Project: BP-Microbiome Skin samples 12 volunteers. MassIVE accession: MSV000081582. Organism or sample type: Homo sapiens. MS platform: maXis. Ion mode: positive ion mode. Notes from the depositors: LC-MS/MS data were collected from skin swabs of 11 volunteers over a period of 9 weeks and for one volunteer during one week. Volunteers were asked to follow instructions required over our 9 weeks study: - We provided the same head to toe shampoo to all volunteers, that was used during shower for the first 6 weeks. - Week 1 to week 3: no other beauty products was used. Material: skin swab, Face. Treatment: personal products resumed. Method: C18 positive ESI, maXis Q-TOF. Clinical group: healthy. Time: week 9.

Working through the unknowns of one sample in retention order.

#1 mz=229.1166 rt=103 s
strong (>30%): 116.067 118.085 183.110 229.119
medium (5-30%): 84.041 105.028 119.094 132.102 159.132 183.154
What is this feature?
The ion is C10H17N2O4+. A better scan would help confirm this.

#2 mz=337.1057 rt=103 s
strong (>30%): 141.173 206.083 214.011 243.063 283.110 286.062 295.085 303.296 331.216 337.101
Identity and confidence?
Ion formula probably C18H18NaO5+. Another ion of the same compound would help confirm this. Much of the strong signal is not assigned to this ion.

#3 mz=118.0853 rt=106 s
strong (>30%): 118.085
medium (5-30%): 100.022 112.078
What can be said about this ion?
The ion is C5H12NO2+. A better scan would help confirm this.

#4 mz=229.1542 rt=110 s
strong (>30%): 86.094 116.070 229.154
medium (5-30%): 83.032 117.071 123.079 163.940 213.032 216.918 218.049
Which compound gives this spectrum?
Ion formula probably C11H21N2O3+.

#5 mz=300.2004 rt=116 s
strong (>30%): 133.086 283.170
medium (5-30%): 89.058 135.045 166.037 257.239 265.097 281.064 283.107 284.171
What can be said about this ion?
The ion is C12H30NO7+. A better scan would help confirm this.

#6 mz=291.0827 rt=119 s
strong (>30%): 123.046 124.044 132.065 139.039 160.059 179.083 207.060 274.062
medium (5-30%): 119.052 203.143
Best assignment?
Low-mass fragments fit 132.065 C5H10NO3+.

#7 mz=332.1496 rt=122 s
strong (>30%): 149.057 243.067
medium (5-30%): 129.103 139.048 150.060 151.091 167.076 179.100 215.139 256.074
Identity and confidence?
Ion formula probably C18H22NO5+. A better scan would help confirm this. Much of the strong signal is not assigned to this ion.

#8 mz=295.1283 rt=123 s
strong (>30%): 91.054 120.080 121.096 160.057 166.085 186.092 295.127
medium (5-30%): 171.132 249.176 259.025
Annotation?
The ion is C14H19N2O5+. A better scan would help confirm this.

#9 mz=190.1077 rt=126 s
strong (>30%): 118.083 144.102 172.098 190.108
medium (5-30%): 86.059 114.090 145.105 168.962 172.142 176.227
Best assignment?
The ion is C8H16NO4+. Much of the strong signal is not assigned to this ion.

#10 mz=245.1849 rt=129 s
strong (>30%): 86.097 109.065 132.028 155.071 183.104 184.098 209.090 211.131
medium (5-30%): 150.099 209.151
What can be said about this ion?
Ion formula probably C12H25N2O3+. A better scan would help confirm this. Much of the strong signal is not assigned to this ion.

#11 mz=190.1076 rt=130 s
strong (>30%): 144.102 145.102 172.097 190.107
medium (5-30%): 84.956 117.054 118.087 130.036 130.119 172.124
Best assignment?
The ion is C8H16NO4+. Likely class: Carboxylic acids and derivatives. A better scan would help confirm this. Confidence 0.98.
Peak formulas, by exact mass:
- m/z 190.107 precursor
- m/z 172.097 C8H14NO3+ (H2O lost)
- m/z 144.102 C7H14NO2+ (CH2O2 lost)
- m/z 118.087 C5H12NO2+ (C3H4O2 lost)
- m/z 117.054 C5H9O3+ (C3H7NO lost)

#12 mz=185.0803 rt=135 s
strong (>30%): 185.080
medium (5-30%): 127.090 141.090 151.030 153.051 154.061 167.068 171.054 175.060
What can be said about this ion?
Ion formula probably C9H13O4+. Possibly formed in the source.

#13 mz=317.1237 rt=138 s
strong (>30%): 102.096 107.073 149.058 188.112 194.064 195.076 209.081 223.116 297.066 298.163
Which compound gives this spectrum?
Ion formula probably C14H21O8+. A better scan would help confirm this. Much of the strong signal is not assigned to this ion.

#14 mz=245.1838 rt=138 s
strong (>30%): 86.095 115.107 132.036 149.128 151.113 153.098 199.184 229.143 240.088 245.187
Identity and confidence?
The ion is C12H25N2O3+. A better scan would help confirm this. Much of the strong signal is not assigned to this ion.

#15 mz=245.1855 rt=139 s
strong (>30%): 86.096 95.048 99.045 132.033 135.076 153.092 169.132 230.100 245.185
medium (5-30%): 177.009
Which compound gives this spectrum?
The ion is C12H25N2O3+. A better scan would help confirm this.

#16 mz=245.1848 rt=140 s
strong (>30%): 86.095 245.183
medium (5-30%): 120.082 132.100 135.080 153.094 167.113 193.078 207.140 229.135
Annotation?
Ion formula probably C12H25N2O3+. Much of the strong signal is not assigned to this ion.

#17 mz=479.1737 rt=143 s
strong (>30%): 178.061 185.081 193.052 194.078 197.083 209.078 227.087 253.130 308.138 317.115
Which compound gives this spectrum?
The ion is C20H31O13+. A better scan would help confirm this. Much of the strong signal is not assigned to this ion.

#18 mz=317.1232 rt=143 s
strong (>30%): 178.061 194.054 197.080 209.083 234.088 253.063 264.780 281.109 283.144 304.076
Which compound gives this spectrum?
Ion formula probably C14H21O8+. A better scan would help confirm this. Much of the strong signal is not assigned to this ion.

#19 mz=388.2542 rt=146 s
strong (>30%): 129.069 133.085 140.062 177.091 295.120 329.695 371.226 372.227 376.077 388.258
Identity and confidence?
Ion formula probably C16H38NO9+. A better scan would help confirm this. Much of the strong signal is not assigned to this ion.

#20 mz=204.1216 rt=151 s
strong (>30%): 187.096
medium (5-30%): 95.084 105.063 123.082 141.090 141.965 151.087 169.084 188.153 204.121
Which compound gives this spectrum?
C9H18NO4+; most likely C9H14O4 as [M+NH4]+. No structure assigned. A better scan would help confirm this. Confidence 0.91.
Peak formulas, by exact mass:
- m/z 204.121 precursor
- m/z 187.096 C9H15O4+ (NH3 lost)
- m/z 169.084 C9H13O3+ (H2O + NH3 lost)
- m/z 141.090 C8H13O2+ (CH5NO2 lost)
- m/z 123.082 C8H11O+ (CH7NO3 lost)
Candidates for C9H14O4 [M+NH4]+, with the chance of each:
- 5-(2-Methylpropyl)tetrahydro-2-oxo-3-furancarboxylic acid, CC(C)CC1CC(C(=O)O)C(=O)O1 0.11
- 5-Butyltetrahydro-2-oxo-3-furancarboxylic acid, CCCCC1CC(C(=O)O)C(=O)O1 0.04
- 3-(Carboxymethyl)-2,2-dimethylcyclobutanecarboxylic acid, CC1(C)C(CC(=O)O)CC1C(=O)O 0.03
- 4-butyl-5-oxooxolane-2-carboxylic acid, CCCCC1CC(C(=O)O)OC1=O 0.03
- none of these 0.79

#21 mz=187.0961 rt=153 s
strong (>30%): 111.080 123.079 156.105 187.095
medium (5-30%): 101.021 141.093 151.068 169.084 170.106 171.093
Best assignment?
Ion formula probably C9H15O4+.

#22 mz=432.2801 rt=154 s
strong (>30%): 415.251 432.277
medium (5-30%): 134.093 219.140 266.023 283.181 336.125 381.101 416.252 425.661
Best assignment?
The ion is C18H42NO10+. A better scan would help confirm this.

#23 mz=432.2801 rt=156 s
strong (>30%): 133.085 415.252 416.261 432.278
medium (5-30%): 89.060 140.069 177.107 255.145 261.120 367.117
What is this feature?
Ion formula probably C18H42NO10+. Another ion of the same compound would help confirm this. Confidence 0.52.
Peak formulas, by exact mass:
- m/z 432.278 precursor
- m/z 415.252 C18H39O10+ (NH3 lost)
- m/z 255.145 C10H23O7+
- m/z 133.085 C6H13O3+
- m/z 89.060 C4H9O2+

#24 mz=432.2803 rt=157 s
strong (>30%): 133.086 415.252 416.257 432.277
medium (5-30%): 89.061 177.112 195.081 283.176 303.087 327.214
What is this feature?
Ion formula probably C18H42NO10+. Another ion of the same compound would help confirm this. Confidence 0.83.
Peak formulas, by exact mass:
- m/z 432.277 precursor
- m/z 415.252 C18H39O10+ (NH3 lost)
- m/z 283.176 C12H27O7+
- m/z 195.081 C14H11O+
- m/z 177.112 C8H17O4+
- m/z 133.086 C6H13O3+
- m/z 89.061 C4H9O2+

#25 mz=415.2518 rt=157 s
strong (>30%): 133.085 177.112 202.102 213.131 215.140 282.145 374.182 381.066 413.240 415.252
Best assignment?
The ion is C18H39O10+. A better scan would help confirm this. Much of the strong signal is not assigned to this ion.

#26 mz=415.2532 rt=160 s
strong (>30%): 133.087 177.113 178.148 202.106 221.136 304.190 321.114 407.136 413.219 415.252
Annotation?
The ion is C18H39O10+. A better scan would help confirm this. Much of the strong signal is not assigned to this ion.

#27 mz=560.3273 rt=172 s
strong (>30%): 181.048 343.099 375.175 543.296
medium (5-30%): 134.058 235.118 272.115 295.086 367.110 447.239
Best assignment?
The ion is C24H50NO13+. A better scan would help confirm this.

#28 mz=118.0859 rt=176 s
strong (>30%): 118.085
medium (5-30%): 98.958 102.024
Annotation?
The ion is C5H12NO2+.

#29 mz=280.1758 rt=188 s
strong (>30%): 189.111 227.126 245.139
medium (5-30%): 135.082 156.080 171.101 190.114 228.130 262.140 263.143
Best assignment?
A weak lead: MG 9:1;O2, C12H22O6, [M+NH4]+. Confidence 0.50.
Peak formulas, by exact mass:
- m/z 245.139 C12H21O5+ (H2O + NH3 lost)
- m/z 227.126 C12H19O4+ (2 H2O + NH3 lost)
- m/z 189.111 C9H17O4+ (C3H9NO2 lost)
- m/z 171.101 C9H15O3+
- m/z 135.082 C9H11O+

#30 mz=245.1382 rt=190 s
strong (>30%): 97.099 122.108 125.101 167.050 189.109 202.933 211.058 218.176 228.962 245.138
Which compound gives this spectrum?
Ion formula probably C12H21O5+. A better scan would help confirm this. Much of the strong signal is not assigned to this ion.

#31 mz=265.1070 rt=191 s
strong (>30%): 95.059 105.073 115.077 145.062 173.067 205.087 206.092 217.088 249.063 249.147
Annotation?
Ion formula probably C14H17O5+. Much of the strong signal is not assigned to this ion.

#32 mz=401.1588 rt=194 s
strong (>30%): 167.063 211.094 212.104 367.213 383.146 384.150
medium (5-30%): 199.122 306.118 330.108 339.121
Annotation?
Ion formula probably C22H25O7+. A better scan would help confirm this. Much of the strong signal is not assigned to this ion.

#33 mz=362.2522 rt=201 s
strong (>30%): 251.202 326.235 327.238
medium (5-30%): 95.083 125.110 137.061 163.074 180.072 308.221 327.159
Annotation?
Ion formula probably C18H36NO6+. A better scan would help confirm this. Much of the strong signal is not assigned to this ion.

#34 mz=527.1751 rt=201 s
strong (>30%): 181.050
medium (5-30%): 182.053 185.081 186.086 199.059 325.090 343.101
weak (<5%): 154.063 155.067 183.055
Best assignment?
[M+H]+ of C24H30O13; a weak lead is COc1cc(C(=O)OCC2OC(Oc3cc(OC)c(OC)c(OC)c3)C(O)C(O)C2O)cc(OC)c1O or something close to it. Confidence 0.52.
Peak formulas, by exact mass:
- m/z 343.101 C15H19O9+
- m/z 325.090 C15H17O8+
- m/z 199.059 C9H11O5+
- m/z 185.081 C9H13O4+
- m/z 181.050 C9H9O4+
Candidates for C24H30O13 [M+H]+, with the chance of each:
- COc1cc(C(=O)OCC2OC(Oc3cc(OC)c(OC)c(OC)c3)C(O)C(O)C2O)cc(OC)c1O 0.12
- COc1cc(OC)c(OC2OC(COC(=O)c3cc(OC)c(O)c(OC)c3)C(O)C(O)C2O)c(OC)c1 (in silico) 0.04
- none of these 0.84
